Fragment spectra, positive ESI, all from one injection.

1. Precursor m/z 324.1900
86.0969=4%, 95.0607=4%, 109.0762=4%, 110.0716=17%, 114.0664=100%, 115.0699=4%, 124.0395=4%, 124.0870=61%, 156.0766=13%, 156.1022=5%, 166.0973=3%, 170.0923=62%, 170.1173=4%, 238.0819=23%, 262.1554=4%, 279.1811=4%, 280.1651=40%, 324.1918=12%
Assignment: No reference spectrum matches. No formula scored well. Small ions: 170.0923 C7H12N3O2+, 156.0766 C6H10N3O2+, 124.0870 C6H10N3+, 114.0664 C4H8N3O+, 110.0716 C5H8N3+. Commonly read as 110.0716 (histidine immonium), though other structures fit. Retention 1.6 min.

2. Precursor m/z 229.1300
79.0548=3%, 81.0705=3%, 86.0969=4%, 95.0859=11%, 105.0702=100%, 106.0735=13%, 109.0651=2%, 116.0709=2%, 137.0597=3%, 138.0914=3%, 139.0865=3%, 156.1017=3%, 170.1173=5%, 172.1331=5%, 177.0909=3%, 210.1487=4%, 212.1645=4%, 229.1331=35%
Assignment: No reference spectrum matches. Ranked ion formulas (unconfirmed): C9H17N4O3+ (score 0.14, explains 80%). Small ions: 105.0702 C8H9+, 95.0859 C7H11+. Retention 1.5 min.

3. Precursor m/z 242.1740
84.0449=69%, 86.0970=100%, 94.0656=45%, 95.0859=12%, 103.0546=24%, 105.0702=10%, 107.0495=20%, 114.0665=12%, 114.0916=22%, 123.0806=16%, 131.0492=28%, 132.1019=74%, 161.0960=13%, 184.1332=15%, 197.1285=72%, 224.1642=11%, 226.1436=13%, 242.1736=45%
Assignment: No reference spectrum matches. No formula scored well. Precursor loses H2O to 224.1642. Small ions: 132.1019 C6H14NO2+, 123.0806 C8H11O+, 114.0916 C6H12NO+, 95.0859 C7H11+, 94.0656 C6H8N+, 86.0970 C5H12N+, 84.0449 C4H6NO+. Commonly read as 86.0970 (leucine or isoleucine immonium), 84.0449 (glutamate or glutamine fragment), though other structures fit. Retention 1.9 min.

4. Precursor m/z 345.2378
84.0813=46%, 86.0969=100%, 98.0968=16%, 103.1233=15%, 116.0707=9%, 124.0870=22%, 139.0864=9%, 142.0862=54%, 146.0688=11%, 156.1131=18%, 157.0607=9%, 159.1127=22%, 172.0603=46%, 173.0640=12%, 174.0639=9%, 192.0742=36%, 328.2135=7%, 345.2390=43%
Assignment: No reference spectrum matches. No formula scored well. Small ions: 157.0607 C6H9N2O3+, 156.1131 C7H14N3O+, 142.0862 C7H12NO2+, 124.0870 C6H10N3+, 116.0707 C5H10NO2+, 103.1233 C5H15N2+, 98.0968 C6H12N+, 86.0969 C5H12N+, 84.0813 C5H10N+. Commonly read as 86.0969 (leucine or isoleucine immonium), 84.0813 (lysine or pipecolate immonium), though other structures fit. Retention 1.6 min.

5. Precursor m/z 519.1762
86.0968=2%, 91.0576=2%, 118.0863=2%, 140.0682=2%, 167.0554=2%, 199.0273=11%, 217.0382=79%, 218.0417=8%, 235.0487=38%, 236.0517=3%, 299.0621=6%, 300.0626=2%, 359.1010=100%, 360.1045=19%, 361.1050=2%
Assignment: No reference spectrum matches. Ranked ion formulas (unconfirmed): C20H31N4O10S+ (score 0.10, explains 97%). Retention 1.7 min.

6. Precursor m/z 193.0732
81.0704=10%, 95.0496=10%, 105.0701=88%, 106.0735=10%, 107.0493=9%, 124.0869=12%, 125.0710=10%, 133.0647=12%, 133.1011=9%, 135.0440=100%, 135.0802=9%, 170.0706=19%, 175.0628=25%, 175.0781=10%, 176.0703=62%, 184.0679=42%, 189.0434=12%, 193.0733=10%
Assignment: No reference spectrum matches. No formula scored well. Precursor loses H2O to 175.0628. Small ions: 125.0710 C6H9N2O+, 81.0704 C6H9+. Retention 1.7 min.

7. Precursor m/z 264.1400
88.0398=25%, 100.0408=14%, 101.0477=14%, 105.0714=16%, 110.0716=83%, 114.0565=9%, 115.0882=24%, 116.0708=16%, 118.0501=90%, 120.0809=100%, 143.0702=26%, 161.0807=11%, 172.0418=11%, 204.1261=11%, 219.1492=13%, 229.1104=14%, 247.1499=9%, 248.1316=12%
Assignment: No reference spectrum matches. No formula scored well. Small ions: 120.0809 C8H10N+, 88.0398 C3H6NO2+. Commonly read as 120.0809 (phenylalanine immonium), though other structures fit. Retention 1.5 min.

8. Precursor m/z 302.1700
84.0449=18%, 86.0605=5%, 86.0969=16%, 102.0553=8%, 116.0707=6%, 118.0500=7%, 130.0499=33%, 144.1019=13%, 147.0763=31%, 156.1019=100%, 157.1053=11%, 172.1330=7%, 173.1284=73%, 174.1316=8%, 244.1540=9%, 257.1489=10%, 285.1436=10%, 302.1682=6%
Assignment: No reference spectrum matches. No formula scored well. Precursor loses CH3NO to 257.1489, C5H7NO3 to 173.1284. Small ions: 147.0763 C5H11N2O3+, 144.1019 C7H14NO2+, 130.0499 C5H8NO3+, 118.0500 C4H8NO3+, 116.0707 C5H10NO2+, 102.0553 C4H8NO2+, 86.0969 C5H12N+, 86.0605 C4H8NO+, 84.0449 C4H6NO+. Commonly read as 86.0969 (leucine or isoleucine immonium), 84.0449 (glutamate or glutamine fragment), though other structures fit. Retention 2.0 min.

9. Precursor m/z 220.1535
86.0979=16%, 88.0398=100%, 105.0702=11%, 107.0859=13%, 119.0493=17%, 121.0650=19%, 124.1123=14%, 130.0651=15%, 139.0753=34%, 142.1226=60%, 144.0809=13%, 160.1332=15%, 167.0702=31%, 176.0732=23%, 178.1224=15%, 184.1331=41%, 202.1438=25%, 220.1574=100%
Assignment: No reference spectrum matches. Ranked ion formulas (unconfirmed): C10H22NO4+ (score 0.54, explains 62%). Assuming C10H22NO4+: fragments: 202.1438 C10H20NO3+, 184.1331 C10H18NO2+, 160.1332 C8H18NO2+, 139.0753 C8H11O2+, 121.0650 C8H9O+, 119.0493 C8H7O+, 107.0859 C8H11+, 105.0702 C8H9+. Precursor loses H2O to 202.1438, 2 H2O to 184.1331, C2H4O2 to 160.1332. Retention 1.6 min.

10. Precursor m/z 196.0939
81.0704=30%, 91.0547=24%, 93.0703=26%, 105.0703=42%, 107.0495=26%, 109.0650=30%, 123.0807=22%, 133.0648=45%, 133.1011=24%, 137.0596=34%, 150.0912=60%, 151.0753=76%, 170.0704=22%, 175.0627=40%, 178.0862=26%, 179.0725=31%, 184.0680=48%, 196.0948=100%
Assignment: Ion formula probably C8H15NNaO3+. Another ion of the same compound would help confirm this. Retention 1.7 min.

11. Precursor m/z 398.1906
95.0620=3%, 110.0716=10% [C5H8N3+], 114.0678=4%, 118.0865=12% [C5H12NO2+], 123.0556=2%, 140.0682=7%, 156.0768=6% [C6H10N3O2+], 316.1653=13% [C17H22N3O3+ (CH6O4 lost)], 319.1625=3%, 334.1758=18% [C17H24N3O4+ (CH2O2 + H2O lost)], 335.1819=4%, 337.1747=2%, 352.1864=69% [C17H26N3O5+ (CH2O2 lost)], 353.1904=17%, 354.2016=4% [C17H28N3O5+ (CO2 lost)], 380.1754=3%, 381.1677=2%, 398.1911=100% [C18H28N3O7+ (precursor)]
Assignment: Ion formula probably C18H28N3O7+. Estimated probability 0.64. Retention 1.8 min.

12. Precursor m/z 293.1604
86.0605=27% [C4H8NO+], 86.0969=8% [C5H12N+], 102.0554=4% [C4H8NO2+], 110.0715=100% [C5H8N3+], 111.0760=7%, 114.0916=6% [C6H12NO+], 120.0809=4% [C8H10N+], 121.0649=16% [C8H9O+], 136.0756=41% [C8H10NO+], 139.0753=4% [C8H11O2+], 150.0772=11%, 156.1039=4%, 188.1066=6% [C12H14NO+], 208.1330=9% [C12H18NO2+ (C2H3N3O lost)], 231.1132=6% [C13H15N2O2+ (CH6N2O lost)], 234.1121=13% [C13H16NO3+ (CH5N3 lost)], 265.1657=11% [C13H21N4O2+ (CO lost)], 293.1561=7%
Assignment: Likely formula C14H20N4O3 ([M+H]+, ion C14H21N4O3+). Estimated probability 0.77. Retention 1.6 min.

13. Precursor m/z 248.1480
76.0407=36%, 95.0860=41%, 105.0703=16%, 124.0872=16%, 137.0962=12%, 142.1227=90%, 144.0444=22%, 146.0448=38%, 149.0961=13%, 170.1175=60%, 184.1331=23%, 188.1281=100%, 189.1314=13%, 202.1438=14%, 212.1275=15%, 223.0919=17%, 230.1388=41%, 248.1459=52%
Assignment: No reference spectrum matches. No formula scored well. Precursor loses H2O to 230.1388, 2 H2O to 212.1275, C2H4O2 to 188.1281, CH2O2 + H2O to 184.1331. Small ions: 142.1227 C8H16NO+, 124.0872 C6H10N3+, 105.0703 C8H9+, 95.0860 C7H11+. Retention 1.8 min.

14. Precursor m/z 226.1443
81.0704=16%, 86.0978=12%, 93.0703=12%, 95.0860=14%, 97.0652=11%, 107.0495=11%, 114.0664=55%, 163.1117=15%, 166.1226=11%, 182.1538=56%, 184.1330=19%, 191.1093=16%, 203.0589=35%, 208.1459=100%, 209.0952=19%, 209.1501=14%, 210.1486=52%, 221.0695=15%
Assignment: Ion formula probably C12H20NO3+. Another ion of the same compound would help confirm this. Retention 1.8 min.

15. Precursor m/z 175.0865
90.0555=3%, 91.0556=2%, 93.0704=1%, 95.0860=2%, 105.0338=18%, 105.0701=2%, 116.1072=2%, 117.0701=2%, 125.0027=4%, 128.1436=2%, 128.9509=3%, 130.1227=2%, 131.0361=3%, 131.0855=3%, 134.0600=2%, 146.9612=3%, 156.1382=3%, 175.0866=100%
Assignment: Likely formula C10H10N2O ([M+H]+, ion C10H11N2O+). Retention 1.8 min.

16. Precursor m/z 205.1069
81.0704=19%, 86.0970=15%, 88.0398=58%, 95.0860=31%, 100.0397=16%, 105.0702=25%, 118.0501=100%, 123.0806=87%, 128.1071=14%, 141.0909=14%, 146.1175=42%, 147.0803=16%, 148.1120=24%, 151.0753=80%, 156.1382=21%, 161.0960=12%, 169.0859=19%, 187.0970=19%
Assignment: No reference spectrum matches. No formula scored well. Precursor loses H2O to 187.0970, 2 H2O to 169.0859, 3 H2O to 151.0753, CH2O2 + H2O to 141.0909. Small ions: 128.1071 C7H14NO+, 105.0702 C8H9+, 95.0860 C7H11+, 86.0970 C5H12N+, 81.0704 C6H9+. Commonly read as 86.0970 (leucine or isoleucine immonium), though other structures fit. Retention 1.9 min.

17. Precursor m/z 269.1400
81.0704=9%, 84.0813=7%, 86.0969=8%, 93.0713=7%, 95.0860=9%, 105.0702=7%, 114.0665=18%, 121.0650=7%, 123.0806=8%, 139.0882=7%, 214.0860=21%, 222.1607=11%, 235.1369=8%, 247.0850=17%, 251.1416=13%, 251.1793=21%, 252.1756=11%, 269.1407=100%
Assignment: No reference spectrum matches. No formula scored well. Small ions: 123.0806 C8H11O+, 121.0650 C8H9O+, 105.0702 C8H9+, 95.0860 C7H11+, 86.0969 C5H12N+, 84.0813 C5H10N+, 81.0704 C6H9+. Commonly read as 86.0969 (leucine or isoleucine immonium), 84.0813 (lysine or pipecolate immonium), though other structures fit. Retention 2.0 min.

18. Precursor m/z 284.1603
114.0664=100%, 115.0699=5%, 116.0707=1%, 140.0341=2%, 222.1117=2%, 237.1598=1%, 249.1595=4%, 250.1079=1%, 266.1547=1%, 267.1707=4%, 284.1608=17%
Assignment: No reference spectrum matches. Ranked ion formulas (unconfirmed): C13H22N3O4+ (score 0.46, explains 58%). Small ions: 114.0664 C4H8N3O+. Retention 1.7 min.

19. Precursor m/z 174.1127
81.0704=6% [C6H9+ (C2H7NO3 lost)], 83.0861=6% [C6H11+ (C2H5NO3 lost)], 85.0653=9% [C5H9O+ (C3H7NO2 lost)], 90.0554=23% [C3H8NO2+ (C5H8O lost)], 93.0703=6% [C7H9+ (CH7NO3 lost)], 95.0859=5% [C7H11+ (CH5NO3 lost)], 97.1016=5% [C7H13+ (CH3NO3 lost)], 104.0709=5% [C4H10NO2+ (C4H6O lost)], 114.1280=10%, 118.0864=100% [C5H12NO2+ (C3H4O lost)], 119.0904=7%, 121.1013=5%, 128.1070=56% [C7H14NO+ (CH2O2 lost)], 129.1105=6%, 139.1116=7%, 156.1024=5% [C8H14NO2+ (H2O lost)], 156.1382=82%, 157.1416=9%
Assignment: Ion formula probably C8H16NO3+. This spectrum alone may not be enough to confirm it. Estimated probability 0.75. Retention 1.7 min.

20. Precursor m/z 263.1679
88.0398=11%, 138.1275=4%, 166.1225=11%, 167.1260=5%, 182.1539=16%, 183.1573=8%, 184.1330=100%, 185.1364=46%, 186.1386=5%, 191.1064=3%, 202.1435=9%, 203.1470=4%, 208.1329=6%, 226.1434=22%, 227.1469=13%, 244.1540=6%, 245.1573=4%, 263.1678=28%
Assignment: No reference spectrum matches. No formula scored well. Precursor loses 2 H2O to 227.1469. Retention 1.8 min.

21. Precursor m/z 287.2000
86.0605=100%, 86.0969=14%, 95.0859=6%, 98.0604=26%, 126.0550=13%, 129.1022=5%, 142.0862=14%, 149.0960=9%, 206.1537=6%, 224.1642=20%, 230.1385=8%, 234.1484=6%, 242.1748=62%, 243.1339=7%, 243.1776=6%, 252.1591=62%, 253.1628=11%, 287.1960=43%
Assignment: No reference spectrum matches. No formula scored well. Small ions: 95.0859 C7H11+, 86.0969 C5H12N+, 86.0605 C4H8NO+. Retention 1.8 min.

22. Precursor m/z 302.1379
84.0812=6% [C5H10N+], 86.0605=7% [C4H8NO+], 86.0969=19% [C5H12N+], 115.0868=14%, 130.0500=7% [C5H8NO3+], 132.0657=6% [C5H10NO3+], 144.1018=7% [C7H14NO2+], 157.1335=8%, 159.0916=16%, 186.0549=17% [C11H8NO2+], 188.0552=18%, 244.1538=11%, 256.1327=18% [C16H18NO2+ (CH2O2 lost)], 267.1700=9%, 284.1277=100% [C17H18NO3+ (H2O lost)], 285.1308=22%, 286.1644=7%, 302.1380=91% [C17H20NO4+ (precursor)]
Assignment: Ion formula probably C17H20NO4+. Estimated probability 0.52. Retention 1.6 min.

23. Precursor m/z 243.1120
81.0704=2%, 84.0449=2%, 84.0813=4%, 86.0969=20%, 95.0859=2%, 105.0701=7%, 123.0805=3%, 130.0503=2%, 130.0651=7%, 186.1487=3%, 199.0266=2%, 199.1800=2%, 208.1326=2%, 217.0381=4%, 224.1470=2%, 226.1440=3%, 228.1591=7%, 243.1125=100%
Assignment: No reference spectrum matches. No formula scored well. Small ions: 130.0651 C9H8N+, 123.0805 C8H11O+, 105.0701 C8H9+, 95.0859 C7H11+, 86.0969 C5H12N+, 84.0813 C5H10N+, 84.0449 C4H6NO+, 81.0704 C6H9+. Commonly read as 130.0651 (indole methylene), 86.0969 (leucine or isoleucine immonium), 84.0813 (lysine or pipecolate immonium), though other structures fit. Retention 1.7 min.

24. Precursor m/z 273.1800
84.0813=4%, 86.0605=100% [C4H8NO+], 86.0969=8% [C5H12N+], 87.0638=4%, 112.0759=15% [C6H10NO+], 114.0552=6% [C5H8NO2+], 142.0498=11% [C6H8NO3+], 158.0923=5%, 159.0763=19% [C6H11N2O3+], 175.1194=3%, 196.1329=3%, 198.1487=4%, 212.1642=5% [C12H22NO2+ (CH3NO2 lost)], 214.1435=6% [C11H20NO3+ (C2H5NO lost)], 230.1748=24% [C12H24NO3+ (HNCO lost)], 238.1431=3%, 256.1901=13%, 273.1820=22% [C13H25N2O4+ (precursor)]
Assignment: Ion formula probably C13H25N2O4+. Another ion of the same compound would help confirm this. Estimated probability 0.62. Retention 1.8 min.

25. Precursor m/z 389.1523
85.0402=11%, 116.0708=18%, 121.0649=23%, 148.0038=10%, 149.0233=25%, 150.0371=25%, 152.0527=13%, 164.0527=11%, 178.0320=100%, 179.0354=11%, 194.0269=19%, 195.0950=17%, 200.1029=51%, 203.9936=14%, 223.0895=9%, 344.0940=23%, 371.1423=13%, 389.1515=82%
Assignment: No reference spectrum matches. No formula scored well. Precursor loses H2O to 371.1423, C2H7N to 344.0940. Small ions: 121.0649 C8H9O+, 116.0708 C5H10NO2+, 85.0402 C3H5N2O+. Retention 1.8 min.

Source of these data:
Species named by the depositors: Homo sapiens
MS platform: Q Exactive
Preparation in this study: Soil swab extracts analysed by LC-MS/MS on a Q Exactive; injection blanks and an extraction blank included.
Time: 18 days since placement
Material: soil beneath corpse left hip
Treatment: corpse decomposition
Setting: pine forest
Health: post rupture
Dataset: Soil from Forensics Body Decomposition Project
